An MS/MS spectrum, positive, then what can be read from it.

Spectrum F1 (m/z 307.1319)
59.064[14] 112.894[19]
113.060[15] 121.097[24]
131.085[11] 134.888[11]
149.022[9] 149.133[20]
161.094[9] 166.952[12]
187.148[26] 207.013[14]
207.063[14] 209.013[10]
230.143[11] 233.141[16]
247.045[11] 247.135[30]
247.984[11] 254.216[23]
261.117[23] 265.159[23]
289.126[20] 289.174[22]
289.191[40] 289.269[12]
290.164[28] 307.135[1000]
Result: Low-mass fragments fit 149.133 C11H17+, 121.097 C4H13N2O2+. Retention 30 s.

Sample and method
Organism: Homo sapiens
Run details: dose: 200 µM oleate for 24 h; genotype: vector control; treatment: BSA-oleate; strain: HuH-7_Lok; material: HuH-7_Lok liver cell line cells; medium: delipidated serum DMEM
Dataset: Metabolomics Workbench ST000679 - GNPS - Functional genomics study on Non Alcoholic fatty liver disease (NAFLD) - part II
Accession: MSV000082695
